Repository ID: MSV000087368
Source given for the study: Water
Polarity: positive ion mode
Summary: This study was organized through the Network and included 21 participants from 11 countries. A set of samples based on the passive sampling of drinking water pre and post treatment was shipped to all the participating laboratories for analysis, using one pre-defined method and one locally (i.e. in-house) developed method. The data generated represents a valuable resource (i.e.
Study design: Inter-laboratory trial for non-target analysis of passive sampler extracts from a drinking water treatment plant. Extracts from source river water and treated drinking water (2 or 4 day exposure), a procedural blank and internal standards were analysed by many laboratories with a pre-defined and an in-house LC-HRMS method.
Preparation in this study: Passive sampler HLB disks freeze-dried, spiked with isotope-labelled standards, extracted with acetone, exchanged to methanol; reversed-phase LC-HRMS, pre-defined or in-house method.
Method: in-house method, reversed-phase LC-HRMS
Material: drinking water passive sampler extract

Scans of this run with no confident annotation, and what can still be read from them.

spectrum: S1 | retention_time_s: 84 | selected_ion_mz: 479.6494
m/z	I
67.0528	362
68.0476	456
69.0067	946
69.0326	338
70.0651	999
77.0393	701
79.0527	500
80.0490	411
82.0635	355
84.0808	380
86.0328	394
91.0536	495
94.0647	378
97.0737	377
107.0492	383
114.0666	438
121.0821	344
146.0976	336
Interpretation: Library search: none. No formula scored well. Low-mass fragments fit 114.0666 C4H8N3O+, 107.0492 C7H7O+, 94.0647 C6H8N+, 84.0808 C5H10N+, 70.0651 C4H8N+. Commonly read as 84.0808 (lysine or pipecolate immonium), 70.0651 (proline immonium), though other structures fit.

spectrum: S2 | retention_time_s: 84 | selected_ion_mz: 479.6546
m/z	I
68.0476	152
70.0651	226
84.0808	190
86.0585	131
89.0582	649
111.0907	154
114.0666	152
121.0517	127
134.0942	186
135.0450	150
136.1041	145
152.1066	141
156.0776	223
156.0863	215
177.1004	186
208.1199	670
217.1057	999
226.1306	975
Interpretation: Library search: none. No formula scored well. Low-mass fragments fit 114.0666 C4H8N3O+, 84.0808 C5H10N+, 70.0651 C4H8N+. Commonly read as 84.0808 (lysine or pipecolate immonium), 70.0651 (proline immonium), though other structures fit.

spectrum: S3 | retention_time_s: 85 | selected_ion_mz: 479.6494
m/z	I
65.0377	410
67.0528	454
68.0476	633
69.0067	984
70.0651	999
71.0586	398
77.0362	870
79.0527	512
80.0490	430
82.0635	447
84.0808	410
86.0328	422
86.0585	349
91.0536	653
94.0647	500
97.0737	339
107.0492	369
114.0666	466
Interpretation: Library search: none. No formula scored well. Low-mass fragments fit 114.0666 C4H8N3O+, 107.0492 C7H7O+, 94.0647 C6H8N+, 84.0808 C5H10N+, 70.0651 C4H8N+. Commonly read as 84.0808 (lysine or pipecolate immonium), 70.0651 (proline immonium), though other structures fit.

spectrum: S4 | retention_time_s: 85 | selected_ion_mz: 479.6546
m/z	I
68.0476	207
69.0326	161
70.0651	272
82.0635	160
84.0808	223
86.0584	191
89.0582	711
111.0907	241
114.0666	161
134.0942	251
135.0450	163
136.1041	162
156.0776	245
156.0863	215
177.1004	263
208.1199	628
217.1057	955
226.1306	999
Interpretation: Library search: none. No formula scored well. Low-mass fragments fit 114.0666 C4H8N3O+, 84.0808 C5H10N+, 70.0651 C4H8N+. Commonly read as 84.0808 (lysine or pipecolate immonium), 70.0651 (proline immonium), though other structures fit.

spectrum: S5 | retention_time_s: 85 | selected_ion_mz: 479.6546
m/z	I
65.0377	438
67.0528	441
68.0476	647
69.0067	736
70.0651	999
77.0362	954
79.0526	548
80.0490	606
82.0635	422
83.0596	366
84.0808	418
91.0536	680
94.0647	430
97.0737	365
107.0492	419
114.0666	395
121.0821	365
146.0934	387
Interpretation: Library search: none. No formula scored well. Low-mass fragments fit 114.0666 C4H8N3O+, 107.0492 C7H7O+, 94.0647 C6H8N+, 84.0808 C5H10N+, 70.0651 C4H8N+. Commonly read as 84.0808 (lysine or pipecolate immonium), 70.0651 (proline immonium), though other structures fit.

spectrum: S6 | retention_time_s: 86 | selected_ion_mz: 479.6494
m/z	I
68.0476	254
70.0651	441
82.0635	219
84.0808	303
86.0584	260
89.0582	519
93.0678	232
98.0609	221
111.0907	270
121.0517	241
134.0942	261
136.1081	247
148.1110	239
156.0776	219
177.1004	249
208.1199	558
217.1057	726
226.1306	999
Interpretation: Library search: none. No formula scored well. Low-mass fragments fit 84.0808 C5H10N+, 70.0651 C4H8N+. Commonly read as 84.0808 (lysine or pipecolate immonium), 70.0651 (proline immonium), though other structures fit.

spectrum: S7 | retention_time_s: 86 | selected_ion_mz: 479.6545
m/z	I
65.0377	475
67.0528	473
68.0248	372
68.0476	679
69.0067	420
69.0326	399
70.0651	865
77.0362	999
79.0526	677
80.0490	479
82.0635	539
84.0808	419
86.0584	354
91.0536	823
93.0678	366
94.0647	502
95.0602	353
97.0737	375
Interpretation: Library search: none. No formula scored well. Low-mass fragments fit 95.0602 C5H7N2+, 94.0647 C6H8N+, 84.0808 C5H10N+, 70.0651 C4H8N+, 68.0248 C2H2N3+. Commonly read as 84.0808 (lysine or pipecolate immonium), 70.0651 (proline immonium), though other structures fit.

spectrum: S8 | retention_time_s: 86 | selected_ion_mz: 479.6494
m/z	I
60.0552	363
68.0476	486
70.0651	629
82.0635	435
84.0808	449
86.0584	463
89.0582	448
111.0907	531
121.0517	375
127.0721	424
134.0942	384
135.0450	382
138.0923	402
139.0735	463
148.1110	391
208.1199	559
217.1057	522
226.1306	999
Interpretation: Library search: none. No formula scored well. Low-mass fragments fit 84.0808 C5H10N+, 70.0651 C4H8N+. Commonly read as 84.0808 (lysine or pipecolate immonium), 70.0651 (proline immonium), though other structures fit.
